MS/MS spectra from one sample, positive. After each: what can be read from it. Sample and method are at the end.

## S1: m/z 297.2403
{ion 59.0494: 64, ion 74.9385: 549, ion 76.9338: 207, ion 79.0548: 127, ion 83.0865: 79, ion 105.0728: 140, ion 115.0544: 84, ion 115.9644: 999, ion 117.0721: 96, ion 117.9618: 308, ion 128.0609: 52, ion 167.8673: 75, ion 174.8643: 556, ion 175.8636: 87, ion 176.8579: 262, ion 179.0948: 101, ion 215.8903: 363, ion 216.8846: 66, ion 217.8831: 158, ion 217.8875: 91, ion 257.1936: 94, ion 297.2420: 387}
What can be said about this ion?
By mass alone: 83.0865 C6H11+, 79.0548 C6H7+, 59.0494 C3H7O+.

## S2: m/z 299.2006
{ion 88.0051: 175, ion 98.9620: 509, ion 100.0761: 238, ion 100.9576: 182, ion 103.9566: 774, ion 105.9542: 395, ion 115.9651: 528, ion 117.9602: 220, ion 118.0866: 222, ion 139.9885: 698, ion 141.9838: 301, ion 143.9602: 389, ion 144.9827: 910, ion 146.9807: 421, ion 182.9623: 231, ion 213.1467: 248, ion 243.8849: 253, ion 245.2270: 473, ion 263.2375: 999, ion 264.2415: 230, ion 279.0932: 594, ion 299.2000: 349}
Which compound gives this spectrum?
No confident match or formula.

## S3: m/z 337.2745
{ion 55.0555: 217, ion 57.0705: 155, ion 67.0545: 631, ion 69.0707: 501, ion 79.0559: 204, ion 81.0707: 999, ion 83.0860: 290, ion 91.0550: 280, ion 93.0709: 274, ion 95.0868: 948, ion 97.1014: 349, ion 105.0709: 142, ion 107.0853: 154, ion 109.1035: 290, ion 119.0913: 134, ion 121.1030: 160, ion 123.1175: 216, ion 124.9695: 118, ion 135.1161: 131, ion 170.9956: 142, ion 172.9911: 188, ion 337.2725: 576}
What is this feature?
Formula candidates: C21H37O3+ (score 0.71, explains 76%). Assuming C21H37O3+: fragments: 123.1175 C9H15+, 121.1030 C9H13+, 107.0853 C8H11+, 105.0709 C8H9+, 97.1014 C7H13+, 95.0868 C7H11+, 93.0709 C7H9+, 91.0550 C7H7+, 83.0860 C6H11+, 81.0707 C6H9+, 69.0707 C5H9+, 67.0545 C5H7+, 57.0705 C4H9+, 55.0555 C4H7+.

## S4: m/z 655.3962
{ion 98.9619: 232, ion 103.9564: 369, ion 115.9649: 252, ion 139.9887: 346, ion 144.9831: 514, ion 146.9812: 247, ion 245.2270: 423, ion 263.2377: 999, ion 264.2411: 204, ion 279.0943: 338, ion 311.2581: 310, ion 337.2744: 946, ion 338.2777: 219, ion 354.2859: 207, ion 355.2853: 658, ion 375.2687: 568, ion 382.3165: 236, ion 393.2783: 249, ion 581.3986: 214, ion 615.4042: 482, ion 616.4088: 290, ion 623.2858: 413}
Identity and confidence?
Precursor loses C2H2O3 to 581.3986.

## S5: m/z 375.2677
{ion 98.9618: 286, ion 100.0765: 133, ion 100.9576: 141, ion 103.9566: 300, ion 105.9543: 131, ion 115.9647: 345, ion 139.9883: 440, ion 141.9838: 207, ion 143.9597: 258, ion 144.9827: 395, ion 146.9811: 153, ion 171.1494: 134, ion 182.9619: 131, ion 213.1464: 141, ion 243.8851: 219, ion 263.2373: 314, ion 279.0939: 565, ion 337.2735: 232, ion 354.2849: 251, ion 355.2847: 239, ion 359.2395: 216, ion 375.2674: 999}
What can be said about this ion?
Tentative composition C27H35O+. This scan alone may not settle the call. Much of the strong signal is not assigned to this ion.

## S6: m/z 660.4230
{ion 67.0544: 197 [C5H7+], ion 69.0693: 55 [C5H9+], ion 81.0705: 410 [C6H9+], ion 83.0857: 53 [C6H11+], ion 85.0657: 54 [C5H9O+], ion 89.0594: 92, ion 93.0721: 100, ion 95.0858: 481 [C7H11+], ion 107.0855: 67 [C8H11+], ion 109.1030: 74 [C8H13+], ion 119.0856: 67 [C9H11+], ion 121.1022: 81 [C9H13+], ion 123.1184: 92 [C9H15+], ion 147.1182: 74 [C11H15+], ion 184.0730: 179, ion 208.1701: 111 [C13H22NO+], ion 226.1803: 120, ion 257.1752: 48, ion 337.2700: 47, ion 519.4043: 999 [C30H56NaO5+ (loss of C2H8NO4P)], ion 520.4075: 291, ion 642.4089: 96}
Annotation?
Tentative composition C32H64NNaO9P+. Another ion of the same compound would help confirm this. Estimated probability 0.90.

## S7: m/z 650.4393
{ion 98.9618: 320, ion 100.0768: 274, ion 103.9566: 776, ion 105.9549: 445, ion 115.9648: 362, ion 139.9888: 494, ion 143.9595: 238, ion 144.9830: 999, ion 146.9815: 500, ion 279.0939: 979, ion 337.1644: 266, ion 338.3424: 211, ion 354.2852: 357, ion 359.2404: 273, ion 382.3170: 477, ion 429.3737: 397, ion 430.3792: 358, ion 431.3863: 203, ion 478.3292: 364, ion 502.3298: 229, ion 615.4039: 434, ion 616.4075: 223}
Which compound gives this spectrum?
Ion formula C33H65NO9P+; adduct and structure open. This scan alone may not settle the call.

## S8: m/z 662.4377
{ion 98.9625: 377, ion 103.9566: 807, ion 105.9550: 353, ion 115.9648: 338, ion 139.9889: 425, ion 143.9601: 270, ion 144.9835: 982, ion 146.9813: 489 [C3HNO6+•], ion 279.0944: 999, ion 337.1647: 262 [C18H25O6+], ion 354.2852: 350, ion 359.2411: 246 [C26H31O+], ion 382.3159: 536, ion 395.3673: 519, ion 430.3794: 264, ion 478.3288: 388 [C24H49NO6P+ (loss of C10H16O3)], ion 599.4089: 266 [C33H60O7P+ (loss of CH5NO2)], ion 615.4044: 759 [C33H60O8P+ (loss of CH5NO)], ion 616.4082: 394, ion 638.4413: 310, ion 658.5115: 277, ion 662.4367: 251 [precursor]}
What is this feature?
Tentatively the lipid PS O-28:2 (C34H64NO9P, [M+H]+). This scan alone may not settle the call. Estimated probability 0.69.

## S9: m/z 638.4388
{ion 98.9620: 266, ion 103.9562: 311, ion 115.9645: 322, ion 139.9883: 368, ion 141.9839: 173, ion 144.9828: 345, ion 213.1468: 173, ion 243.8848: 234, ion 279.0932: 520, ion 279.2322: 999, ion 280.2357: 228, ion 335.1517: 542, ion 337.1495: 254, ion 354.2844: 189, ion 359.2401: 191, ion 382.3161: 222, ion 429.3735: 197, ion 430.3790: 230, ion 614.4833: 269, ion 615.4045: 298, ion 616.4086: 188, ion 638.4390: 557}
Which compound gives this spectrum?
Ion formula C32H65NO9P+; adduct and structure open. This scan alone may not settle the call.

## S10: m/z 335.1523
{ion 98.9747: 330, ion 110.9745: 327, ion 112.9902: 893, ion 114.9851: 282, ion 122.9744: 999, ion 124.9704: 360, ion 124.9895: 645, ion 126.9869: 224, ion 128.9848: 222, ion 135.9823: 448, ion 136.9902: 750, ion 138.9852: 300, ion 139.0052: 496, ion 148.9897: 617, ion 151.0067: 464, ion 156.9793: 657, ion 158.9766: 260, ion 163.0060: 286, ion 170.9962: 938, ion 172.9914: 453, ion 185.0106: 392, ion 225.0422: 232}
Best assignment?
Reads as metal adduct ion. Estimated probability 0.54.

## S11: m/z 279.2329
{ion 67.0550: 726 [C5H7+], ion 69.0707: 71 [C5H9+], ion 77.0394: 234 [C6H5+], ion 79.0551: 185 [C6H7+], ion 81.0707: 972 [C6H9+ (loss of C12H22O2)], ion 82.0740: 65, ion 91.0546: 74 [C7H7+ (loss of C11H24O2)], ion 93.0706: 125 [C7H9+ (loss of C11H22O2)], ion 95.0054: 63, ion 95.0862: 755 [C7H11+ (loss of C11H20O2)], ion 96.0899: 61, ion 107.0865: 90 [C8H11+ (loss of C10H20O2)], ion 109.1018: 418 [C8H13+ (loss of C10H18O2)], ion 121.1014: 60 [C9H13+ (loss of C9H18O2)], ion 123.1177: 200 [C9H15+ (loss of C9H16O2)], ion 137.1335: 63 [C10H17+ (loss of C8H14O2)], ion 171.0359: 77, ion 173.0520: 149, ion 183.0367: 60, ion 201.0470: 999, ion 202.0504: 153, ion 279.2325: 259 [precursor]}
Which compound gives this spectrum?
Ion formula C18H31O2+; adduct and structure open. Estimated probability 1.00.

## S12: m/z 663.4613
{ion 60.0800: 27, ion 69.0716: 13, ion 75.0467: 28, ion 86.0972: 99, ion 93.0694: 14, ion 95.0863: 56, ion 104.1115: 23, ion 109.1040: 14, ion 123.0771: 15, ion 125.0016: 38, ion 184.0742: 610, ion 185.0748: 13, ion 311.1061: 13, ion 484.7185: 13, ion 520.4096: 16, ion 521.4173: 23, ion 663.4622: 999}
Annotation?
By mass alone: 95.0863 C7H11+, 86.0972 C5H12N+.

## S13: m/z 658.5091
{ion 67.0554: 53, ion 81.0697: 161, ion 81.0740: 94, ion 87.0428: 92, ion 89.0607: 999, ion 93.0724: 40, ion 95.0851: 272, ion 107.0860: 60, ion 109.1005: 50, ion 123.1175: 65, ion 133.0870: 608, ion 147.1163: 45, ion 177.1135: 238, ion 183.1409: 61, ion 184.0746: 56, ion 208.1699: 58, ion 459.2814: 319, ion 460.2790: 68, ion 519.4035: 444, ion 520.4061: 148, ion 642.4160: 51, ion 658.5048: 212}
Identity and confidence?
By mass alone: 123.1175 C9H15+, 107.0860 C8H11+, 89.0607 C4H9O2+, 67.0554 C5H7+.

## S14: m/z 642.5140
{ion 87.0457: 186 [C4H7O2+], ion 89.0591: 999 [C4H9O2+], ion 92.0585: 117, ion 125.0040: 167, ion 133.0651: 127 [C9H9O+], ion 133.0873: 527 [C6H13O3+], ion 152.0796: 198, ion 167.0688: 115, ion 177.1108: 355, ion 265.1716: 175, ion 278.8245: 138, ion 296.8877: 171, ion 415.2480: 240, ion 581.4848: 134}
Identity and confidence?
Tentative composition C33H72NO10+. Estimated probability 0.51.
Ranked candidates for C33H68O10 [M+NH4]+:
CCCCCCCCCCCCCCCOCCOCCOCCOCCOCCOCCOCCOCCOCCO (11%)
not listed (89%)

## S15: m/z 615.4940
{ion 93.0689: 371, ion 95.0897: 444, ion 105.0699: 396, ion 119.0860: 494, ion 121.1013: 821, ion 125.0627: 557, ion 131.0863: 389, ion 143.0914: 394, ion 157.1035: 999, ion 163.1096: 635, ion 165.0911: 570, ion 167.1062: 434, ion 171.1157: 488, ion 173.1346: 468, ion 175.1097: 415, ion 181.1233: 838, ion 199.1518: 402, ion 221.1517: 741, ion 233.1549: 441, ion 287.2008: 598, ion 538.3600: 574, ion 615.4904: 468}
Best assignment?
By mass alone: 173.1346 C13H17+, 131.0863 C10H11+, 121.1013 C9H13+, 119.0860 C9H11+.
